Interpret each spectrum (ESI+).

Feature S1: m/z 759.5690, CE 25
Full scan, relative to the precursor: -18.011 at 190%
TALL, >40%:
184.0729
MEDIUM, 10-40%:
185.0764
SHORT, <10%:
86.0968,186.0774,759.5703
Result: [M+H]+ of PC 34:2, C42H80NO8P. The selected precursor is its M+1 isotope peak. RT 558 s.

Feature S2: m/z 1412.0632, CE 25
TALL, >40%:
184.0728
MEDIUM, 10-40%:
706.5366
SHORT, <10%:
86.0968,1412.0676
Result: Ion formula probably C76H153N2O16P2+. RT 555 s.

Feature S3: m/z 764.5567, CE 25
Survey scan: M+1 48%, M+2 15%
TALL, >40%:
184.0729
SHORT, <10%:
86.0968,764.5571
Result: C44H79NO7P+; most likely C44H78NO7P as [M+H]+. No structure assigned. RT 550 s.

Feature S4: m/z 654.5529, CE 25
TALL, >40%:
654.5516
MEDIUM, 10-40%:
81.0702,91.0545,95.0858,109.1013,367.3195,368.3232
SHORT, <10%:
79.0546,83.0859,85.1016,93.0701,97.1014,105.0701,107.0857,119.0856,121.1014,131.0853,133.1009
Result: Ion formula probably C43H73O4+. The selected precursor is its M+1 isotope peak. RT 572 s.

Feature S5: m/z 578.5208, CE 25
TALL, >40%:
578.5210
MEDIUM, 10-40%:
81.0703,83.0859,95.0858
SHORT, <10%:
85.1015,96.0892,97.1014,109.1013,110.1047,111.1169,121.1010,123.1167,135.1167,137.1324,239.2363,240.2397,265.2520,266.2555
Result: Ion formula probably C37H69O4+. RT 566 s.

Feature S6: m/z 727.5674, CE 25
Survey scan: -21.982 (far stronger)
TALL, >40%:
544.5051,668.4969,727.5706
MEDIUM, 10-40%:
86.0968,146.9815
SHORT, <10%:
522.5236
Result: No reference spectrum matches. No confident formula. Losses from the precursor: C3H9N to 668.4969. By mass alone: 86.0968 C5H12N+. RT 581 s.

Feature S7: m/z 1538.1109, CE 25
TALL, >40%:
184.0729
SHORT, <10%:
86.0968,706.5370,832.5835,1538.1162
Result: Likely the lipid PC 34:2 (C42H80NO8P, [2M+Na]+). This ion alone may not settle the call. RT 553 s.

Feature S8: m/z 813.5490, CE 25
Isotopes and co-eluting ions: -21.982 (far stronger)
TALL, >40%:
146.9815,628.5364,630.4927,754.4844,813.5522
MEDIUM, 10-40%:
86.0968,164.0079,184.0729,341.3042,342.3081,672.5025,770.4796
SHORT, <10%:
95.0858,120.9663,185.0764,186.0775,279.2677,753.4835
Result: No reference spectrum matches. No confident formula. By mass alone: 95.0858 C7H11+, 86.0968 C5H12N+. RT 575 s.

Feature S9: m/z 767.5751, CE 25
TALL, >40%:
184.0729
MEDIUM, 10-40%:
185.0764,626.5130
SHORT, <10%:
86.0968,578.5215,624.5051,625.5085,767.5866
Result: Ion formula C44H81NO7P+; adduct and structure open. The selected precursor is its M+1 isotope peak. RT 570 s.

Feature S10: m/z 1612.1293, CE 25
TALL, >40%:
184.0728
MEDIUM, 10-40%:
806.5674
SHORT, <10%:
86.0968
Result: Tentatively the lipid PC 38:6 (C46H80NO8P, [2M+H]+). This ion alone may not settle the call. RT 547 s.

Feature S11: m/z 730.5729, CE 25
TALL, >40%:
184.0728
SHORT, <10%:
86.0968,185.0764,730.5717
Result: Ion formula probably C41H81NO7P+. RT 575 s.

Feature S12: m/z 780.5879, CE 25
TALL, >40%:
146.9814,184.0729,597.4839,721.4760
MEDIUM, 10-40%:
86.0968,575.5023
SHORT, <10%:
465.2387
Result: Ion formula probably C45H83NO7P+. The spectrum may be mixed. RT 581 s.

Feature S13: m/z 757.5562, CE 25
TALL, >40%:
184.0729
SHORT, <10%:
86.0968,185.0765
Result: Likely the lipid PC 34:3 (C42H78NO8P, [M+H]+). The selected precursor is its M+1 isotope peak. RT 572 s.

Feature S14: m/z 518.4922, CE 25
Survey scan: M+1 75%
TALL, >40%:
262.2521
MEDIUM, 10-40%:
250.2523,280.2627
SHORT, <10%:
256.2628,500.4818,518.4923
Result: Ion formula C34H64NO2+; adduct and structure open. RT 574 s.

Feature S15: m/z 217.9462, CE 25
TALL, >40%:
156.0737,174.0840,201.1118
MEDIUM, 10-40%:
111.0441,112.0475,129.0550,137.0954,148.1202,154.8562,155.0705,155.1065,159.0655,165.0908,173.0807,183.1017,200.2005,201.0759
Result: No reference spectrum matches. No confident formula. RT 548 s.

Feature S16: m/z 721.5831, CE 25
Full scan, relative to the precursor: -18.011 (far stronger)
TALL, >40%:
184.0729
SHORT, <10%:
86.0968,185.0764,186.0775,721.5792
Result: C39H82N2O7P+; most likely C39H81N2O7P as [M+H]+. No structure assigned. RT 554 s.

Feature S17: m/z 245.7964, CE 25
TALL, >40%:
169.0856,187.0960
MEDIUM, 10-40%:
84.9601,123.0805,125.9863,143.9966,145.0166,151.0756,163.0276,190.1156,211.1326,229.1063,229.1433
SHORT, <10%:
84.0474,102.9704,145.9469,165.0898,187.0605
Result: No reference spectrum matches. No confident formula. RT 565 s.

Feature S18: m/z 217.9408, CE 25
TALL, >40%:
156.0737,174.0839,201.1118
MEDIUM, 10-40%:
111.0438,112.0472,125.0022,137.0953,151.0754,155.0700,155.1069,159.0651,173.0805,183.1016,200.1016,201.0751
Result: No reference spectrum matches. No confident formula. RT 554 s.

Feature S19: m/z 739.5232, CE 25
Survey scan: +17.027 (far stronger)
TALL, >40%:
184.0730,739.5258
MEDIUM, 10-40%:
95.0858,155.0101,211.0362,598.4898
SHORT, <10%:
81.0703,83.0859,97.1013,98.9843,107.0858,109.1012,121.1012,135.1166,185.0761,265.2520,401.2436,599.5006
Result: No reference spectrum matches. No confident formula. By mass alone: 135.1166 C10H15+, 121.1012 C9H13+, 109.1012 C8H13+, 107.0858 C8H11+, 97.1013 C7H13+, 95.0858 C7H11+, 83.0859 C6H11+, 81.0703 C6H9+. RT 550 s.

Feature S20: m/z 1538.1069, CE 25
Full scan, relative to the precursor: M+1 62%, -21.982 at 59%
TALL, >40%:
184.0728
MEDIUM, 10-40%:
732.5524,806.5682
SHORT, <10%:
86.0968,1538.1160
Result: Likely the lipid PC 34:2 (C42H80NO8P, [2M+Na]+). This ion alone may not settle the call. RT 561 s.

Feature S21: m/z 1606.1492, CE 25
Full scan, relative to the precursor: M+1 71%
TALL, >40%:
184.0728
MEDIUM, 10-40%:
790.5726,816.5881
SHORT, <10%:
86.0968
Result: Likely the lipid PC O-38:6 (C46H82NO7P, [2M+Na]+). This ion alone may not settle the call. RT 579 s.

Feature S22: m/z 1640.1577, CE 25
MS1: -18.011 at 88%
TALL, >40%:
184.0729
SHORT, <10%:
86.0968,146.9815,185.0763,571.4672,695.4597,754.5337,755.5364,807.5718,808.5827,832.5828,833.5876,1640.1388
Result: Ion formula probably C94H165N2O16P2+. RT 558 s.

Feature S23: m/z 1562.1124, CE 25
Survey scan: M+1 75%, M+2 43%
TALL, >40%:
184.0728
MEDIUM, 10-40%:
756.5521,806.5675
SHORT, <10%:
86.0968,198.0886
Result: Ion formula probably C86H160N2NaO16P2+. RT 547 s.

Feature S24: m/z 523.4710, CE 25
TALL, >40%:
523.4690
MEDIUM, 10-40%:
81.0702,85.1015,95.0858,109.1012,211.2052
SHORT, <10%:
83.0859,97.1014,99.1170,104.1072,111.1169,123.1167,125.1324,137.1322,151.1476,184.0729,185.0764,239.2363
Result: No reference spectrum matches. No confident formula. By mass alone: 123.1167 C9H15+, 111.1169 C8H15+, 109.1012 C8H13+, 97.1014 C7H13+, 95.0858 C7H11+, 85.1015 C6H13+, 83.0859 C6H11+, 81.0702 C6H9+. RT 575 s.

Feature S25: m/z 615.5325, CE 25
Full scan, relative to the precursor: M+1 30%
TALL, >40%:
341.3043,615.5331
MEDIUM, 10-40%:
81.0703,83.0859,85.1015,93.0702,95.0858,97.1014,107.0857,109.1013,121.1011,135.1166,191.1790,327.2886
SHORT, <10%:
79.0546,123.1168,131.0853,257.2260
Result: Ion formula probably C40H71O4+. RT 578 s.

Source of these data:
Organism or sample type: Homo sapiens
MS platform: ABI Sciex 6600 TripleTOF
Genotype: wild type
Material: Cultured cells
Strain: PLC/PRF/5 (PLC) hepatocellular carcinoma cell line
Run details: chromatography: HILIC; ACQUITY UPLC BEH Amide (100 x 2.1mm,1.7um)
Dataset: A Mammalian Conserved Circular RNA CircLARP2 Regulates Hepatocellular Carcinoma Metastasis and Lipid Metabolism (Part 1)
